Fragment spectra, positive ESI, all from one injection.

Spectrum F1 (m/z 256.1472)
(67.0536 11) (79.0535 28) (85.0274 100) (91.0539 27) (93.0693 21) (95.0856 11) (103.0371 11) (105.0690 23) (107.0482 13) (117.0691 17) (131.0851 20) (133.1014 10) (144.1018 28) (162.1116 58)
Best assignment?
Small ions: 133.1014 C10H13+, 105.0690 C8H9+, 95.0856 C7H11+, 93.0693 C7H9+, 91.0539 C7H7+, 79.0535 C6H7+, 67.0536 C5H7+. Elutes at 262 s.

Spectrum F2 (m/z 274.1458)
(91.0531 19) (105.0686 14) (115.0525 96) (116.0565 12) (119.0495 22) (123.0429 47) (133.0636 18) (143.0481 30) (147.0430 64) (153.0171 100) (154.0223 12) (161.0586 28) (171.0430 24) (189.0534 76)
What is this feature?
Composition C16H20NO3+; not identified further. A better scan would help confirm this. Elutes at 260 s.
Peak assignments: 91.0531 C7H7+; 105.0686 C8H9+; 115.0525 C9H7+; 119.0495 C8H7O+; 123.0429 C7H7O2+; 133.0636 C9H9O+; 143.0481 C10H7O+; 147.0430 C9H7O2+; 161.0586 C10H9O2+; 171.0430 C11H7O2+; 189.0534 C11H9O3+

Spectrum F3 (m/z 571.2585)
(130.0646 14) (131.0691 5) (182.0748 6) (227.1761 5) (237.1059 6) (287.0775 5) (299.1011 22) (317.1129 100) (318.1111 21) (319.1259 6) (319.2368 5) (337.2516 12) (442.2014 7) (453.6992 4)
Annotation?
C32H35N4O6+; most likely C32H34N4O6 as [M+H]+. No structure assigned. Elutes at 254 s.
Peak assignments: 130.0646 C9H8N+; 182.0748 C4H12N3O5+; 237.1059 C8H17N2O6+; 299.1011 C16H15N2O4+; 318.1111 C20H16NO3+; 319.1259 C16H19N2O5+

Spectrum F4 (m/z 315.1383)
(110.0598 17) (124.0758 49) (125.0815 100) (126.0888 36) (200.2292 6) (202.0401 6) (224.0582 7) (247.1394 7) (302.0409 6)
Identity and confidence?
Small ions: 124.0758 C7H10NO+, 110.0598 C6H8NO+. Elutes at 248 s.

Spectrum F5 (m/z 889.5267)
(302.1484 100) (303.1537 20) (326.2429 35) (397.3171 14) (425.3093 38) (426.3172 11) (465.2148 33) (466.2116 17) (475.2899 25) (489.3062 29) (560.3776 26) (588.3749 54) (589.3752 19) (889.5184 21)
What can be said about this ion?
Tentatively CC(C)CC(N)C(=O)NC(CC(C)C)C(=O)NC(C(=O)NC(C(=O)NC(Cc1ccc(O)cc1)C(=O)N1CCCC1C(=O)NC(Cc1c[nH]c2ccccc12)C(=O)O)C(C)C)C(C)C or a related isomer (C47H68N8O9, [M+H]+). Class: Polypeptides. Elutes at 263 s.
Peak assignments: 302.1484 C16H20N3O3+; 889.5184 precursor
Chance of each structure for C47H68N8O9 [M+H]+: CC(C)CC(N)C(=O)NC(CC(C)C)C(=O)NC(C(=O)NC(C(=O)NC(Cc1ccc(O)cc1)C(=O)N1CCCC1C(=O)NC(Cc1c[nH]c2ccccc12)C(=O)O)C(C)C)C(C)C, p=0.66; something else, p=0.34

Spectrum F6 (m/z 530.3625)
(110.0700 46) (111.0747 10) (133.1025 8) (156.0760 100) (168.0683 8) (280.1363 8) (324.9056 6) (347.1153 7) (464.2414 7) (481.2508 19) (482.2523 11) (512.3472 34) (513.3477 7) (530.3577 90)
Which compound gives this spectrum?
Best ion formula, uncertain: C30H48N3O5+. A better scan would help confirm this. Elutes at 255 s.
Peak assignments: 110.0700 C5H8N3+; 156.0760 C6H10N3O2+; 512.3472 C30H46N3O4+; 530.3577 precursor

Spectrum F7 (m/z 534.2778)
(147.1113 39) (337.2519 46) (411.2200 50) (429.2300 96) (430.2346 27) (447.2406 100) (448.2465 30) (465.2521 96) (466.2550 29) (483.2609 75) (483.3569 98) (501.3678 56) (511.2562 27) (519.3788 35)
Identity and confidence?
Small ions: 147.1113 C6H15N2O2+. Elutes at 258 s.

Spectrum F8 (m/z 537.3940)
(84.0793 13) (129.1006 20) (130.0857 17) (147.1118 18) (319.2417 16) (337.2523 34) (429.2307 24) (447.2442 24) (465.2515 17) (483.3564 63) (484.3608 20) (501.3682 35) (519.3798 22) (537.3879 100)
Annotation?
C30H53N2O6+; most likely C30H52N2O6 as [M+H]+. No structure assigned. Elutes at 259 s.

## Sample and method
Organism: Homo sapiens
Mass spectrometer: maXis
Preparation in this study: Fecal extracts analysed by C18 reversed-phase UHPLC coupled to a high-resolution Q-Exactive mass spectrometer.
Material: feces
Clinical group: Crohn's disease
Data set: IBD Severity Part 2 Human Samples
Keywords: Human, IBD, Fecal, Serum
Repository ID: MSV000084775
